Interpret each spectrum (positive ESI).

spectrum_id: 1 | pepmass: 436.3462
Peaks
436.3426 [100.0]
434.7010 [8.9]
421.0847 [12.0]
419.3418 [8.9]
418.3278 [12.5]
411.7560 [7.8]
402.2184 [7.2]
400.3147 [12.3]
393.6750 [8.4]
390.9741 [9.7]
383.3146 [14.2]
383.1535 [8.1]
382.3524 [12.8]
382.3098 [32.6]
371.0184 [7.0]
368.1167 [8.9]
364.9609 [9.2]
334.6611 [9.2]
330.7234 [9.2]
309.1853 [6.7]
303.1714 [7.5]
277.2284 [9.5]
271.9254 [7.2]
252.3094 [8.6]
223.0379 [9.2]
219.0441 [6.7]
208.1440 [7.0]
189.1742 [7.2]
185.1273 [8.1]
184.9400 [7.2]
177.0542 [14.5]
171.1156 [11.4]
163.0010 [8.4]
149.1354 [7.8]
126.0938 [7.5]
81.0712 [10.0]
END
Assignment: Best ion formula, uncertain: C26H46NO4+. This scan alone may not settle the call. Retention time: 230 s.

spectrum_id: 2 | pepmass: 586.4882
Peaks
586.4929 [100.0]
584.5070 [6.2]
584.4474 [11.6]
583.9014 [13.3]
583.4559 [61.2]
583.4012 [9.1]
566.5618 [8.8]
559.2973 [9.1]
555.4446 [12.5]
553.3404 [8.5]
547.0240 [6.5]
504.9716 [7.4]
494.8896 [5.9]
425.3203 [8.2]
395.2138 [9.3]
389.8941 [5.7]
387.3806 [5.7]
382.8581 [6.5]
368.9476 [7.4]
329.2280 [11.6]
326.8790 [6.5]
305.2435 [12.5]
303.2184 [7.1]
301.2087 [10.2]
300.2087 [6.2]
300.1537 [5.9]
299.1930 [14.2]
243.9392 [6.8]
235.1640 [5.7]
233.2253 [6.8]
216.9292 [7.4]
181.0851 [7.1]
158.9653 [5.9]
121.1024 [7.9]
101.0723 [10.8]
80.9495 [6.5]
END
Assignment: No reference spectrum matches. Formula: undetermined. Neutral losses: CH5N to 555.4446. Low-mass fragments fit 121.1024 C9H13+, 101.0723 C4H9N2O+. Retention time: 602 s.

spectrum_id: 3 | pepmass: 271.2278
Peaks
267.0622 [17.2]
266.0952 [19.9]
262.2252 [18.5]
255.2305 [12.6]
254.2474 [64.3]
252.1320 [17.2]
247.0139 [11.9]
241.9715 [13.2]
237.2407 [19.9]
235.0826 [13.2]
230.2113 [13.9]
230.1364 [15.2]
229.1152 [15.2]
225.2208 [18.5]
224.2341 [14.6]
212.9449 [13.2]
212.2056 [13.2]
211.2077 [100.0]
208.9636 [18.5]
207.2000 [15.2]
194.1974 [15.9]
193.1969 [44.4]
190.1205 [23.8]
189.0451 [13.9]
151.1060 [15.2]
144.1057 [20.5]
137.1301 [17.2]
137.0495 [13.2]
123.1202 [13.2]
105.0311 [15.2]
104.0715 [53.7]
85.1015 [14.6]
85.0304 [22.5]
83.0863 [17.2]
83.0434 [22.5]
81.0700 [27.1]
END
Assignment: Best ion formula, uncertain: C16H31O3+. Much of the strong signal is not assigned to this ion. Retention time: 297 s.

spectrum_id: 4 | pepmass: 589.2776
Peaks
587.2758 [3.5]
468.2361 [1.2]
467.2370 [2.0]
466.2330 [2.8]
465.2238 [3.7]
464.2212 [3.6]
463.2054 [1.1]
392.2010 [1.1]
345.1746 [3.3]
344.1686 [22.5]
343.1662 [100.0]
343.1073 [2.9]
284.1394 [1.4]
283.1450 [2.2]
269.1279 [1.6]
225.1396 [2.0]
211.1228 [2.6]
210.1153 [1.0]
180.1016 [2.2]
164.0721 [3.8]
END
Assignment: Best ion formula, uncertain: C34H38FN2O6+. This spectrum alone may not be enough to confirm it. (p = 0.63). Retention time: 224 s.

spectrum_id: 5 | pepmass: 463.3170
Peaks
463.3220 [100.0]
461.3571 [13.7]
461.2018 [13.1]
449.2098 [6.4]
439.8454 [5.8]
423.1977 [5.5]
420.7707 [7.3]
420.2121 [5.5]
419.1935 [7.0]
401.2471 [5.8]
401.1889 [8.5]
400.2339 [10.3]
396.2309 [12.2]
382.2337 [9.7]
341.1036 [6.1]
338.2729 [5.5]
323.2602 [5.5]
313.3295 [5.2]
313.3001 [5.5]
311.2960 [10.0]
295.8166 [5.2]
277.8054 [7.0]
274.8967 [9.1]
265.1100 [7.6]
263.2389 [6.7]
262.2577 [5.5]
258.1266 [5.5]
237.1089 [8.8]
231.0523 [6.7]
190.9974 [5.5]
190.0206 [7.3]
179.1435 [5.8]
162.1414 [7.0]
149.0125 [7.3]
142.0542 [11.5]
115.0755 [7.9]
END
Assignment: Best ion formula, uncertain: C29H44NaO3+. This ion alone may not settle the call. Retention time: 483 s.

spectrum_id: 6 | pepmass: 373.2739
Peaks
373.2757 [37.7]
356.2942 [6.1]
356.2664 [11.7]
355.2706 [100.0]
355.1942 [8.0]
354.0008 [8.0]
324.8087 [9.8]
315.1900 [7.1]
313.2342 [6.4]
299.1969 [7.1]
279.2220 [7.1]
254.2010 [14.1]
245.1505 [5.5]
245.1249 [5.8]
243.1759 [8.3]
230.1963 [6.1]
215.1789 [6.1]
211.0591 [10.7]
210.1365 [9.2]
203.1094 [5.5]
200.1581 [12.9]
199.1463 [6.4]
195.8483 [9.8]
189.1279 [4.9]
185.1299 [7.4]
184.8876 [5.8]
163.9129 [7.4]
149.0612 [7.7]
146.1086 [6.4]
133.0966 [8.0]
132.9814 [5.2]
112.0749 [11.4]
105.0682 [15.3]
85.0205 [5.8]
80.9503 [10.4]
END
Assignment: Best ion formula, uncertain: C24H37O3+. Much of the strong signal is not assigned to this ion. Retention time: 527 s.

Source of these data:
Species: Homo sapiens
Acquired on: impact
Sample: clinical group: healthy; material: feces; extract: ethanol-water (9:1); method: C18 reverse phase, ESI positive, Maxis Impact HD; time: day 6
Study: Malawi Legume Study
MassIVE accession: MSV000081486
